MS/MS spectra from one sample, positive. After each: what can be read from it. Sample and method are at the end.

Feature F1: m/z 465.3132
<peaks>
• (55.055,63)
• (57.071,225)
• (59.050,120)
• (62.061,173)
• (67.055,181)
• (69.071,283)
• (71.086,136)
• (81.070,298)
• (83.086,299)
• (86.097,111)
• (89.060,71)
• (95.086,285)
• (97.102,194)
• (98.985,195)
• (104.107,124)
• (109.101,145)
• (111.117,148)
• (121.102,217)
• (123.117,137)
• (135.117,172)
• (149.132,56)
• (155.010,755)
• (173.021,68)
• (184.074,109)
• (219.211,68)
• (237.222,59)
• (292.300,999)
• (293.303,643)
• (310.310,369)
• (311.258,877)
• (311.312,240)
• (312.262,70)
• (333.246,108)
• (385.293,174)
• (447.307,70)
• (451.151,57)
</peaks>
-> Small ions: 149.132 C11H17+, 135.117 C10H15+, 123.117 C9H15+, 121.102 C9H13+, 111.117 C8H15+, 109.101 C8H13+, 104.107 C5H14NO+, 97.102 C7H13+, 95.086 C7H11+, 89.060 C4H9O2+, 86.097 C5H12N+, 83.086 C6H11+, 81.070 C6H9+, 71.086 C5H11+, 69.071 C5H9+, 67.055 C5H7+, 62.061 C2H8NO+, 59.050 C3H7O+, 57.071 C4H9+, 55.055 C4H7+. Eluted at 33.5 min.

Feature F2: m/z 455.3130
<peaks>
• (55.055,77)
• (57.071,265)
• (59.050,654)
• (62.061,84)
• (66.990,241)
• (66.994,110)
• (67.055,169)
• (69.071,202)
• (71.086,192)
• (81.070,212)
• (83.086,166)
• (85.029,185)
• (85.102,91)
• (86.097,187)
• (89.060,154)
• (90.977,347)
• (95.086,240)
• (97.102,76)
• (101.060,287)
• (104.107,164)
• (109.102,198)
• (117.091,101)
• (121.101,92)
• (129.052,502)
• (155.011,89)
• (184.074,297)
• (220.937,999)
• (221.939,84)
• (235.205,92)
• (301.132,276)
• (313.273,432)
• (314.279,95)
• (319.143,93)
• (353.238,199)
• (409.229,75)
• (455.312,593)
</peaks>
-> Small ions: 121.101 C9H13+, 117.091 C6H13O2+, 109.102 C8H13+, 104.107 C5H14NO+, 101.060 C5H9O2+, 97.102 C7H13+, 95.086 C7H11+, 89.060 C4H9O2+, 86.097 C5H12N+, 85.102 C6H13+, 85.029 C4H5O2+, 83.086 C6H11+, 81.070 C6H9+, 71.086 C5H11+, 69.071 C5H9+, 67.055 C5H7+, 62.061 C2H8NO+, 59.050 C3H7O+, 57.071 C4H9+, 55.055 C4H7+. Commonly read as 104.107 (choline), 89.060 (polyethylene glycol unit), though other structures fit. Eluted at 33.4 min.

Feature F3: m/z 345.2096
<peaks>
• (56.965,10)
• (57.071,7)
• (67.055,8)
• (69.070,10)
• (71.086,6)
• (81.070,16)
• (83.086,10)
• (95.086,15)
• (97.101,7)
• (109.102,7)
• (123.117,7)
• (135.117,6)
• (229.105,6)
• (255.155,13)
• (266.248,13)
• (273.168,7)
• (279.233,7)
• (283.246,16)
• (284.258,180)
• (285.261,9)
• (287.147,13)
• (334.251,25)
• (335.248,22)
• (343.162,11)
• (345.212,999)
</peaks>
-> Small ions: 95.086 C7H11+, 83.086 C6H11+, 81.070 C6H9+, 69.070 C5H9+. Eluted at 33.5 min.

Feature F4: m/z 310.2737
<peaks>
• (55.055,97) = C4H7+
• (57.034,131) = C3H5O+
• (57.071,197) = C4H9+
• (59.050,999) = C3H7O+
• (60.053,109)
• (67.055,297) = C5H7+
• (69.071,283) = C5H9+
• (71.086,76) = C5H11+
• (81.070,479) = C6H9+
• (83.086,227) = C6H11+
• (93.070,184) = C7H9+
• (95.086,551) = C7H11+
• (97.102,153) = C7H13+
• (101.060,110) = C5H9O2+
• (107.049,287) = C7H7O+
• (107.086,158) = C8H11+
• (109.102,246) = C8H13+
• (117.091,104) = C6H13O2+ (C13H23N lost)
• (121.101,299) = C9H13+ (C10H23NO2 lost)
• (123.117,124) = C9H15+ (C10H21NO2 lost)
• (131.085,106) = C10H11+ (C9H25NO2 lost)
• (135.117,229) = C10H15+ (C9H21NO2 lost)
• (145.101,92) = C11H13+ (C8H23NO2 lost)
• (149.060,292)
• (149.096,121) = C10H13O+ (C9H23NO lost)
• (149.133,110) = C11H17+ (C8H19NO2 lost)
• (159.116,90) = C12H15+ (C7H21NO2 lost)
• (163.112,91) = C11H15O+ (C8H21NO lost)
• (181.086,598)
• (219.210,86)
• (243.211,92) = C18H27+ (CH9NO2 lost)
• (260.875,82)
• (261.221,91) = C18H29O+ (CH7NO lost)
• (268.263,112)
• (296.834,95)
• (307.135,83)
</peaks>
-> Tentatively the lipid FA 18:3 methyl ester (C19H32O2, [M+NH4]+). Eluted at 33.5 min.

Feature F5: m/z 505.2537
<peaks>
• (57.071,30)
• (62.061,35)
• (67.055,34)
• (69.070,47) = C5H9+
• (81.070,66) = C6H9+
• (83.086,46) = C6H11+
• (90.977,35)
• (95.086,69) = C7H11+
• (97.102,36)
• (107.086,27)
• (109.101,35)
• (120.966,35)
• (121.101,39)
• (135.117,38)
• (176.992,223) = C3H7NaO5P+
• (195.003,999) = C3H9NaO6P+
• (213.000,57)
• (269.037,31)
• (311.258,455) = C19H35O3+ (C3H8NaO6P lost)
• (312.260,42)
• (315.129,27)
• (317.145,145)
• (335.157,28)
• (338.802,57)
• (340.799,55)
• (341.304,73)
• (342.797,40)
• (351.228,31)
• (364.780,32)
• (365.305,113) = C21H42NaO3+ (CHO6P lost)
• (413.205,64)
• (431.212,33)
• (443.252,54)
• (461.264,243) = C21H43NaO7P+ (CO2 lost)
• (462.266,105)
• (491.095,38)
</peaks>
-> Likely formula C22H43O9P ([M+Na]+, ion C22H43NaO9P+). Eluted at 33.5 min.

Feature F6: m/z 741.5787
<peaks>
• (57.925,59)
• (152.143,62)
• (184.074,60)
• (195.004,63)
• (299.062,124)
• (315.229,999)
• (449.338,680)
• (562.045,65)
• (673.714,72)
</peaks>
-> Formula candidates: C45H77N2O6+, score 0.13. Eluted at 33.5 min.

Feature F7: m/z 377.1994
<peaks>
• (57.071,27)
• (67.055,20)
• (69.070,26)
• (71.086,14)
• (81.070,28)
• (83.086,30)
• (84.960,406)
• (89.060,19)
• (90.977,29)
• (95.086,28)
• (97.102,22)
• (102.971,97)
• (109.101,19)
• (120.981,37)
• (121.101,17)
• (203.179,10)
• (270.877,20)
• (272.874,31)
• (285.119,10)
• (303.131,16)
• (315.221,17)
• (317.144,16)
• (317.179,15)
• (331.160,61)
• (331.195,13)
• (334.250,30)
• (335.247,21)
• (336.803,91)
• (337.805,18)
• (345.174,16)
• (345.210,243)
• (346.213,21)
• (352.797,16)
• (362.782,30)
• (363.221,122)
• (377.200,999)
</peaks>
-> Small ions: 97.102 C7H13+, 95.086 C7H11+, 83.086 C6H11+, 81.070 C6H9+, 69.070 C5H9+, 57.071 C4H9+. Eluted at 33.5 min.

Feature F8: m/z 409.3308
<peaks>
• (57.071,151) = C4H9+
• (59.050,141) = C3H7O+
• (66.995,101)
• (67.055,270) = C5H7+
• (69.071,137) = C5H9+
• (71.086,93) = C5H11+
• (81.019,206) = CH5O4+
• (81.070,445) = C6H9+
• (83.086,163) = C6H11+
• (89.060,130)
• (93.070,122) = C7H9+
• (94.027,98)
• (95.086,532) = C7H11+
• (97.102,160) = C7H13+
• (101.060,999) = C5H9O2+
• (105.070,97) = C8H9+
• (107.086,117) = C8H11+
• (109.101,322) = C8H13+
• (119.086,98) = C9H11+
• (121.101,278) = C9H13+
• (123.117,172) = C9H15+
• (131.086,117) = C10H11+
• (133.101,110) = C10H13+
• (135.117,196) = C10H15+
• (145.102,114) = C11H13+
• (149.132,101) = C11H17+
• (151.148,67) = C11H19+
• (159.117,71) = C12H15+
• (163.148,84) = C12H19+
• (177.164,70) = C13H21+
• (187.148,103) = C14H19+
• (250.178,120)
• (299.274,130) = C22H35+ (C3H10O4 lost)
• (317.147,69)
• (317.284,560) = C22H37O+ (C3H8O3 lost)
• (391.322,95) = C25H43O3+ (H2O lost)
</peaks>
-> Likely formula C25H44O4 ([M+H]+, ion C25H45O4+). Eluted at 33.5 min.

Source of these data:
Organism or sample type: Bathymodiolus azoricus
Mass spectrometer: Q Exactive
Preparation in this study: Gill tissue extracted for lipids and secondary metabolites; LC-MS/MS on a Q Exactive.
Sample: material: gill tissue
Study: Bathymodiolus comp
